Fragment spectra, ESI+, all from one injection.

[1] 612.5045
strong (>30%): 89.060 133.086
medium (5-30%): 57.070 [C4H9+] 69.070 [C5H9+] 71.086 [C5H11+] 73.065 [C4H9O+] 83.086 [C6H11+] 85.101 [C6H13+] 97.101 [C7H13+] 177.113
weak (<5%): 74.903 144.858 145.995 217.875 267.925
What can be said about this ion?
[M+NH4]+ of C32H66O9; a weak lead is CCCCCCCCCCCCCCCCOCCOCCOCCOCCOCCOCCOCCOCCO or something close to it. Likely class: Organooxygen compounds. Estimated probability 0.69. Elutes at 7.7 min.
Chance of each structure for C32H66O9 [M+NH4]+: CCCCCCCCCCCCCCCCOCCOCCOCCOCCOCCOCCOCCOCCO (0.69); other (0.31)

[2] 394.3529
strong (>30%): 89.060 133.086 195.123 [C8H19O5+ (C13H29N lost)]
medium (5-30%): 90.063 107.070 [C4H11O3+] 134.090 151.097 [C6H15O4+] 196.127 197.128
weak (<5%): 57.070 91.064 107.967 135.091 152.101 177.112 178.116
What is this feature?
Tentative composition C21H48NO5+. Estimated probability 0.66. Elutes at 6.8 min.
Chance of each structure for C21H44O5 [M+NH4]+: 2-[2-[2-(2-tridecoxyethoxy)ethoxy]ethoxy]ethanol, CCCCCCCCCCCCCOCCOCCOCCOCCO (0.43); other (0.57)

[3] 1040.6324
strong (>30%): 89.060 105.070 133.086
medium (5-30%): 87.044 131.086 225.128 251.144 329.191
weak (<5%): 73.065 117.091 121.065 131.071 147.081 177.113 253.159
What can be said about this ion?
Fragments with one fitting formula: 133.086 C6H13O3+, 131.086 C10H11+, 105.070 C8H9+, 89.060 C4H9O2+, 87.044 C4H7O2+. Elutes at 6.6 min.

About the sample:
Species: Homo sapiens
Acquired on: Q Exactive
Run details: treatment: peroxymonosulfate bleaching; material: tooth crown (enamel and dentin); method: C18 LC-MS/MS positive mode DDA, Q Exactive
Project: phase 3 300 human teeth samples
